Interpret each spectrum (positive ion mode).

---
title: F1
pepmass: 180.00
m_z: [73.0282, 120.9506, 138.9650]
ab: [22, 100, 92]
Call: Likely inorganic or metal-containing ion. This scan alone may not settle the call. (p = 0.78). Retention time: 6.3 min.

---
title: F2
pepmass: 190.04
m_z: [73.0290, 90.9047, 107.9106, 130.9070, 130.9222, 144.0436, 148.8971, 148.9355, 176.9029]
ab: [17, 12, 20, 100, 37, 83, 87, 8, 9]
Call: Likely inorganic or metal-containing ion. This scan alone may not settle the call. (p = 0.78). Retention time: 6.4 min.

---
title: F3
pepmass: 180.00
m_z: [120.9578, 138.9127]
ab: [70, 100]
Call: Likely inorganic or metal-containing ion. This scan alone may not settle the call. (p = 0.78). Retention time: 6.4 min.

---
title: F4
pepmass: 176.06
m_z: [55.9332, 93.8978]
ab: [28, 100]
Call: Likely inorganic or metal-containing ion. This scan alone may not settle the call. (p = 0.78). Retention time: 6.4 min.

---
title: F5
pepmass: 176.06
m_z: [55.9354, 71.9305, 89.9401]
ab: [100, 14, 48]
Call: Likely inorganic or metal-containing ion. This scan alone may not settle the call. (p = 0.78). Retention time: 6.4 min.

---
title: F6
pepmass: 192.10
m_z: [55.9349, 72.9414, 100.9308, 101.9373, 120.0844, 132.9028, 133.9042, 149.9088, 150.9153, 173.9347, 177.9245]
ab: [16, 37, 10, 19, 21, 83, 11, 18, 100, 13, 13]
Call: Likely inorganic or metal-containing ion. This scan alone may not settle the call. (p = 0.78). Retention time: 6.4 min.

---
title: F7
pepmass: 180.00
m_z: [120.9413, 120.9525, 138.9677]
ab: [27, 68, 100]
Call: Likely inorganic or metal-containing ion. This scan alone may not settle the call. (p = 0.78). Retention time: 6.5 min.

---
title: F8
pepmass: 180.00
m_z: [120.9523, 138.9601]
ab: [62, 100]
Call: Likely inorganic or metal-containing ion. This scan alone may not settle the call. (p = 0.78). Retention time: 6.5 min.

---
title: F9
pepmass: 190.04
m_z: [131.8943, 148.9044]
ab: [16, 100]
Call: Likely inorganic or metal-containing ion. This scan alone may not settle the call. (p = 0.78). Retention time: 6.5 min.

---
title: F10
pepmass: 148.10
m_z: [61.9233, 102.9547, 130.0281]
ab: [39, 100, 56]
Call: Likely inorganic or metal-containing ion. This scan alone may not settle the call. (p = 0.78). Retention time: 6.5 min.

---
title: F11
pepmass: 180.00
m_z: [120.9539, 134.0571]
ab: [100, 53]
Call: Likely inorganic or metal-containing ion. This scan alone may not settle the call. (p = 0.78). Retention time: 6.6 min.

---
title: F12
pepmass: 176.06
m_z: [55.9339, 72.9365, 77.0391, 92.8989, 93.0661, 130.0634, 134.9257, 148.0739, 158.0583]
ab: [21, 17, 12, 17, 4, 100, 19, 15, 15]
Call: Likely inorganic or metal-containing ion. This scan alone may not settle the call. (p = 0.78). Retention time: 6.6 min.

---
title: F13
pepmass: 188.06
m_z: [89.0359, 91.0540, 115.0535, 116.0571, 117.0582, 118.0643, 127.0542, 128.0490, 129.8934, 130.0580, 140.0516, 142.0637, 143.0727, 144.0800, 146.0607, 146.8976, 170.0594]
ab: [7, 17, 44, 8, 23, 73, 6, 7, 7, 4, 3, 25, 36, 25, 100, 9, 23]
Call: Likely inorganic or metal-containing ion. This scan alone may not settle the call. (p = 0.78). Retention time: 6.6 min.

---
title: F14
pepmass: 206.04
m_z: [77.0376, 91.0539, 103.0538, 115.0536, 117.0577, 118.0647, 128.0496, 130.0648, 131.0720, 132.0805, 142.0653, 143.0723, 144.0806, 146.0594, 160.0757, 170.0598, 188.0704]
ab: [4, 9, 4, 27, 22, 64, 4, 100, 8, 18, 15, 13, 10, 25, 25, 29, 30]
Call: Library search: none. No formula scored well. Retention time: 6.6 min.

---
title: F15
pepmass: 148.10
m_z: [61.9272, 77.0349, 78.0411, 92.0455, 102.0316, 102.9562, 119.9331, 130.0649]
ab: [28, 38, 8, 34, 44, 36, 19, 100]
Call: Likely inorganic or metal-containing ion. This scan alone may not settle the call. (p = 0.78). Retention time: 6.6 min.

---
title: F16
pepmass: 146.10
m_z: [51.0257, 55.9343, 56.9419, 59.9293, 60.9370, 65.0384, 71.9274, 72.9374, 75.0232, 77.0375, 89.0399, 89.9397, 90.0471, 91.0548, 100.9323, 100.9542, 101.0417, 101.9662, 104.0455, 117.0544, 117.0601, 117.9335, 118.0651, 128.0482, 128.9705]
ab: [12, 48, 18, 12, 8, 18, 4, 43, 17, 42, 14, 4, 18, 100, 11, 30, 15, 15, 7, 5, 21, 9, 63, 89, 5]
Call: Likely inorganic or metal-containing ion. This scan alone may not settle the call. (p = 0.78). Retention time: 6.6 min.

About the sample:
MS platform: ABI Sciex 5600 TripleTOF
Run type: standard
This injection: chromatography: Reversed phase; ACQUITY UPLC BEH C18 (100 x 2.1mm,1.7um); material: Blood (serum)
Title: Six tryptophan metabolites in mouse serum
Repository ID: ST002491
